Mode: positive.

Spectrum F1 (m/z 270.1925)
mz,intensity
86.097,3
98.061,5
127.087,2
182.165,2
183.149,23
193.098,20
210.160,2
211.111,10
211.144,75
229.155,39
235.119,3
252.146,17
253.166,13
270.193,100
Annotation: Tentative composition C12H24N5O2+. Estimated probability 0.61. Elutes at 8.4 min.
Peak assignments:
- 98.061 C5H8NO+ loss of C7H16N4O
- 183.149 C10H19N2O+ loss of C2H5N3O
- 211.144 C11H19N2O2+ loss of CH5N3
- 253.166 C12H21N4O2+ loss of NH3
- 270.193 precursor
Ranked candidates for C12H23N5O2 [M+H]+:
- 0.27 cyclo(L-Leu-Arg), CC(C)CC1NC(=O)C(CCCNC(=N)N)NC1=O
- 0.03 CCC(C)C1NC(=O)C(CCCNC(=N)N)NC1=O (in silico)
- 0.70 something else

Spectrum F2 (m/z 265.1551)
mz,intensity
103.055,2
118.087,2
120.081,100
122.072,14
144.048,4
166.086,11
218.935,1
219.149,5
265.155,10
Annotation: [M+H]+ of C14H20N2O3; probably Phenylalanylvaline, CC(C)C(NC(=O)C(N)Cc1ccccc1)C(=O)O or a near isomer. Class: Carboxylic acids and derivatives. Estimated probability 0.87. Elutes at 9.0 min.
Peak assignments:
- 120.081 C8H10N+ loss of C6H11NO3
- 166.086 C9H12NO2+ loss of C5H9NO
- 219.149 C13H19N2O+ loss of CH2O2
- 265.155 precursor
Ranked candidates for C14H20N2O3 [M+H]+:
- 0.87 Phenylalanylvaline, CC(C)C(NC(=O)C(N)Cc1ccccc1)C(=O)O
- 0.13 something else

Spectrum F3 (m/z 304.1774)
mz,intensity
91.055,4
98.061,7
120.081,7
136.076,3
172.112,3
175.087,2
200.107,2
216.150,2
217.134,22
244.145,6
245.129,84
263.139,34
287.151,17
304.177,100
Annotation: [M+H]+ of C15H21N5O2; a weak lead is N=C(N)NCCCC1NC(=O)C(Cc2ccccc2)NC1=O or something close to it. Class: Carboxylic acids and derivatives. Estimated probability 0.52. Elutes at 8.3 min.
Peak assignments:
- 91.055 C7H7+
- 98.061 C5H8NO+
- 120.081 C8H10N+ loss of C7H12N4O2
- 217.134 C13H17N2O+ loss of C2H5N3O
- 244.145 C14H18N3O+ loss of CH4N2O
- 245.129 C14H17N2O2+ loss of CH5N3
- 263.139 C12H17N5O2+•
- 287.151 C15H19N4O2+ loss of NH3
- 304.177 precursor
Ranked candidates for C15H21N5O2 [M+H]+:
- 0.42 N=C(N)NCCCC1NC(=O)C(Cc2ccccc2)NC1=O
- 0.58 something else

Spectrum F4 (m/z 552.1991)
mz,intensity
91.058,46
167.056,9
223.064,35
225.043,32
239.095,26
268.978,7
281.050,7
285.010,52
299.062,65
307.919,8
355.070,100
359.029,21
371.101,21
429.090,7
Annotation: Likely siloxane background ion. Estimated probability 0.95. Elutes at 8.2 min.

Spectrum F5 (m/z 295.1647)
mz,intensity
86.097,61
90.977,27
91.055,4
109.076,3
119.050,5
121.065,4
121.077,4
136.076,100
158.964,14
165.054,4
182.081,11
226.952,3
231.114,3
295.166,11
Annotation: [M+H]+ of C15H22N2O4; probably Ile-Tyr, CCC(C)C(N)C(=O)NC(Cc1ccc(O)cc1)C(=O)O or a near isomer. Class: Carboxylic acids and derivatives. Estimated probability 0.73. Elutes at 8.3 min.
Peak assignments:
- 86.097 C5H12N+
- 119.050 C8H7O+ loss of C7H16N2O3
- 121.077 C7H9N2+ loss of C8H14O4
- 136.076 C8H10NO+ loss of C7H13NO3
- 165.054 C9H9O3+ loss of C6H14N2O
- 182.081 C9H12NO3+ loss of C6H11NO
- 295.166 precursor
Ranked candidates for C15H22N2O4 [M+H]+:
- 0.30 H-Leu-Tyr-OH, CC(C)CC(N)C(=O)NC(Cc1ccc(O)cc1)C(=O)O
- 0.06 Ile-Tyr, CCC(C)C(N)C(=O)NC(Cc1ccc(O)cc1)C(=O)O
- 0.06 H-Tyr-Leu-OH, CC(C)CC(NC(=O)C(N)Cc1ccc(O)cc1)C(=O)O
- 0.58 something else

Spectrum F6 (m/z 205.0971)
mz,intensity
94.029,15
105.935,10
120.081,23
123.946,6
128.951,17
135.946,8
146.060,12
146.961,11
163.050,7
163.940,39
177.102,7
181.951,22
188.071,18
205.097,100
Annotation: Tentative composition C11H13N2O2+. Elutes at 10.0 min.

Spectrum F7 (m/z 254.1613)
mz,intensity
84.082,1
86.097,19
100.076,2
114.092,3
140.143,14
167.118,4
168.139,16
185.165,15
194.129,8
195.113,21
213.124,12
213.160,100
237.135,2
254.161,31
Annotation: Tentative composition C11H20N5O2+. Elutes at 8.2 min.

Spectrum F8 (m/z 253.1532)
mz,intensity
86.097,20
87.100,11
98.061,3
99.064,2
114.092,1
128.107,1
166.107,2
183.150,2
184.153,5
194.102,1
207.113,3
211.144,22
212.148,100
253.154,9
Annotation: Composition C11H22N2NaO3+; not identified further. Another ion of the same compound would help confirm this. Elutes at 9.0 min.

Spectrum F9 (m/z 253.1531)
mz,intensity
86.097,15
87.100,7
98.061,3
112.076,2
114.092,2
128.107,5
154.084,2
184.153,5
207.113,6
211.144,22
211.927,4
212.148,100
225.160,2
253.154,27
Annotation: Composition C11H22N2NaO3+; not identified further. Another ion of the same compound would help confirm this. Elutes at 9.9 min.

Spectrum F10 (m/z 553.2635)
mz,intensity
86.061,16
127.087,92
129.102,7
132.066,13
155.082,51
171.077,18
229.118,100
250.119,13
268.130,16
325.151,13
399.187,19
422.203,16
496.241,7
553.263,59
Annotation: [M+H]+ of C24H36N6O9; a weak lead is NCC(=O)N1CCCC1C(=O)N1CC(O)CC1C(=O)NCC(=O)N1CCCC1C(=O)N1CC(O)CC1C(=O)O or something close to it. Class: Carboxylic acids and derivatives. Estimated probability 0.55. Elutes at 8.8 min.
Peak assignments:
- 86.061 C4H8NO+
- 127.087 C6H11N2O+
- 129.102 C6H13N2O+
- 132.066 C5H10NO3+
- 155.082 C7H11N2O2+
- 171.077 C7H11N2O3+
- 229.118 C10H17N2O4+
- 250.119 C12H16N3O3+
- 268.130 C12H18N3O4+
- 399.187 C17H27N4O7+ loss of C7H10N2O2
- 422.203 C19H28N5O6+ loss of C5H9NO3
- 496.241 C22H34N5O8+ loss of C2H3NO
- 553.263 precursor
Ranked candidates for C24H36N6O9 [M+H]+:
- 0.55 NCC(=O)N1CCCC1C(=O)N1CC(O)CC1C(=O)NCC(=O)N1CCCC1C(=O)N1CC(O)CC1C(=O)O
- 0.45 something else

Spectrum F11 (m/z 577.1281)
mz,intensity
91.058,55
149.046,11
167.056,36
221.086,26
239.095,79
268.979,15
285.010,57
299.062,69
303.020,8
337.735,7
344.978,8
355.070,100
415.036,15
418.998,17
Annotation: Likely siloxane background ion. Estimated probability 0.95. Elutes at 8.3 min.

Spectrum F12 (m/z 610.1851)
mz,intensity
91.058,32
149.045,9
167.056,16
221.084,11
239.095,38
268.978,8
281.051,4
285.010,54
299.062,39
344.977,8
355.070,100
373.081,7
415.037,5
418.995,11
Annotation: Likely siloxane background ion. Estimated probability 0.95. Elutes at 8.5 min.

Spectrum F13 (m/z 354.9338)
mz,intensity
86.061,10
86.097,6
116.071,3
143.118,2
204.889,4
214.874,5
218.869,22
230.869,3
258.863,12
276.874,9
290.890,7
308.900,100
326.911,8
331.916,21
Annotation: Likely inorganic or metal-containing ion. Estimated probability 0.80. Elutes at 8.8 min.

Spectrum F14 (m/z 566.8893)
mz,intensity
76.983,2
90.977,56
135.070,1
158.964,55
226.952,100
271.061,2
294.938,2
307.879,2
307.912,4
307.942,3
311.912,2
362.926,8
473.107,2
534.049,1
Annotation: Likely inorganic or metal-containing ion. Estimated probability 0.80. Elutes at 8.7 min.

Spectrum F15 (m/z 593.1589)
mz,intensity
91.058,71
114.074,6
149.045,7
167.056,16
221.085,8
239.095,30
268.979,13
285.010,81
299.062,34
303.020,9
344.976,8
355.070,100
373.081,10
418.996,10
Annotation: Likely siloxane background ion. Estimated probability 0.95. Elutes at 8.4 min.

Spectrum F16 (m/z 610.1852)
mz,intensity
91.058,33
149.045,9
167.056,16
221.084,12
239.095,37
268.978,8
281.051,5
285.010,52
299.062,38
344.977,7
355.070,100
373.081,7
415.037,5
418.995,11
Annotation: Likely siloxane background ion. Estimated probability 0.95. Elutes at 8.2 min.

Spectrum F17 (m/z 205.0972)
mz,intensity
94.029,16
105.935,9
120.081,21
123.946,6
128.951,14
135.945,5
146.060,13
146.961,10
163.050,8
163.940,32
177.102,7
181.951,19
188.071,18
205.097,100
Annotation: Tentative composition C11H13N2O2+. Elutes at 9.6 min.

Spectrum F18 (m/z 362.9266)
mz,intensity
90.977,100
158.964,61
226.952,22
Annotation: Likely inorganic or metal-containing ion. Estimated probability 0.80. Elutes at 8.7 min.

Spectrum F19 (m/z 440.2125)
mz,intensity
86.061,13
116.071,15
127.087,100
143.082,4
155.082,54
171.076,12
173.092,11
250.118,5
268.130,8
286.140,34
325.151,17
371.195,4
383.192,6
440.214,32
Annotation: [M+H]+ of C19H29N5O7; probably NCC(=O)N1CCCC1C(=O)N1CC(O)CC1C(=O)NCC(=O)N1CCCC1C(=O)O or a near isomer. Estimated probability 0.72. Elutes at 8.8 min.
Peak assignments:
- 86.061 C4H8NO+
- 116.071 C5H10NO2+
- 127.087 C6H11N2O+
- 143.082 C6H11N2O2+
- 155.082 C7H11N2O2+
- 171.076 C7H11N2O3+
- 173.092 C7H13N2O3+
- 250.118 C12H16N3O3+ loss of C7H14N2O4
- 268.130 C12H18N3O4+ loss of C7H12N2O3
- 286.140 C12H20N3O5+ loss of C7H10N2O2
- 325.151 C14H21N4O5+ loss of C5H9NO2
- 383.192 C17H27N4O6+ loss of C2H3NO
- 440.214 precursor
Ranked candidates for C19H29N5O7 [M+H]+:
- 0.72 NCC(=O)N1CCCC1C(=O)N1CC(O)CC1C(=O)NCC(=O)N1CCCC1C(=O)O
- 0.28 something else

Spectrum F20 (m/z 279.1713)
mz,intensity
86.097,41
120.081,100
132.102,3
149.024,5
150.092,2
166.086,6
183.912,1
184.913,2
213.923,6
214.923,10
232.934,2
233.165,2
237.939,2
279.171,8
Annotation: [M+H]+ of C15H22N2O3; a weak lead is H-Phe-Leu-OH, CC(C)CC(NC(=O)C(N)Cc1ccccc1)C(=O)O or something close to it. Class: Carboxylic acids and derivatives. Estimated probability 0.54. Elutes at 9.2 min.
Peak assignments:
- 86.097 C5H12N+ loss of C10H11NO3
- 120.081 C8H10N+ loss of C7H13NO3
- 149.024 C8H5O3+ loss of C7H18N2
- 166.086 C9H12NO2+ loss of C6H11NO
- 279.171 precursor

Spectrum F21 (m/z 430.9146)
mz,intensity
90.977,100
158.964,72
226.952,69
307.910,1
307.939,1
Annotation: Probably not a sample metabolite as such: salt cluster ion, C6H6O12Na7+. Estimated probability 0.84. Elutes at 8.7 min.

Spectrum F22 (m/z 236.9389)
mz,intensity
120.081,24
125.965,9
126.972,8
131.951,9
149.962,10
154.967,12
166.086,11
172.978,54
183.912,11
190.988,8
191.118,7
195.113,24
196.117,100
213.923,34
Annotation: Likely inorganic or metal-containing ion. Estimated probability 0.80. Elutes at 9.2 min.

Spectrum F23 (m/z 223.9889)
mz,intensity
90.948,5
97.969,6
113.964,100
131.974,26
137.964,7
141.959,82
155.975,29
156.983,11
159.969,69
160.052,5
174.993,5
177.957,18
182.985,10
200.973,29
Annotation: Likely inorganic or metal-containing ion. Estimated probability 0.80. Elutes at 9.1 min.

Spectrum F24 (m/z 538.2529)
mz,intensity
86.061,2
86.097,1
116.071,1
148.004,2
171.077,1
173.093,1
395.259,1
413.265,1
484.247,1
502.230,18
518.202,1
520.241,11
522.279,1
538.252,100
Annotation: Mass differences fit H2O to 520.241, 2 H2O to 502.230. By mass alone: 86.097 C5H12N+, 86.061 C4H8NO+. Tentative formulas, best first: C27H37N3NaO7+ 0.48; C27H35F3N3O5+ 0.11. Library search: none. Elutes at 8.9 min.

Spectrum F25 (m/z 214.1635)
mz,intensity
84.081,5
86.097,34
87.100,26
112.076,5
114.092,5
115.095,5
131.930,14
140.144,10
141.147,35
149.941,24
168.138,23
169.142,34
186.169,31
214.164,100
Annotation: Mass differences fit CO to 186.169, CH3NO to 169.142. By mass alone: 140.144 C9H18N+, 86.097 C5H12N+, 84.081 C5H10N+. Possible markers: 86.097 (leucine or isoleucine immonium). Formula: undetermined. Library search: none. Elutes at 9.3 min.

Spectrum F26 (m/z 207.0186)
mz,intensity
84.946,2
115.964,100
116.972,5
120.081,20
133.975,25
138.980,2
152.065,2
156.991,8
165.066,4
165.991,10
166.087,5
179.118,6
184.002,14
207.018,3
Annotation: Likely inorganic or metal-containing ion. This scan alone may not settle the call. Estimated probability 0.58. Elutes at 8.8 min.

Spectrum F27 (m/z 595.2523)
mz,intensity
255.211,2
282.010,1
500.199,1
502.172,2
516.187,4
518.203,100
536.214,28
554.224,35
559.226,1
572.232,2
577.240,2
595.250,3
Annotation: Tentative formulas, best first: C28H39N2O12+ 0.18. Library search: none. Elutes at 8.9 min.

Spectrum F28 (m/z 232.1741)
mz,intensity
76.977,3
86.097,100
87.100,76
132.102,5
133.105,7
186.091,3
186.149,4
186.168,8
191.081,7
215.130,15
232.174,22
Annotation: By mass alone: 86.097 C5H12N+. Possible markers: 86.097 (leucine or isoleucine immonium). Formula: undetermined. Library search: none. Elutes at 8.5 min.

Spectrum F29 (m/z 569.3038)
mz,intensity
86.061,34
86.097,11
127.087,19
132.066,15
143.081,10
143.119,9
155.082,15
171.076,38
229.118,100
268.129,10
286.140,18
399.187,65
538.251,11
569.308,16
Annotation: By mass alone: 171.076 C7H11N2O3+, 155.082 C7H11N2O2+, 143.119 C7H15N2O+, 143.081 C6H11N2O2+, 132.066 C5H10NO3+, 127.087 C6H11N2O+, 86.097 C5H12N+, 86.061 C4H8NO+. Formula: undetermined. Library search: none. Elutes at 8.9 min.

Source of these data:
Source: Alteromonas
MS platform: Q Exactive
Medium: iron-supplemented medium
Extract: PPL SPE, not acidified
Genotype: wild type
Project: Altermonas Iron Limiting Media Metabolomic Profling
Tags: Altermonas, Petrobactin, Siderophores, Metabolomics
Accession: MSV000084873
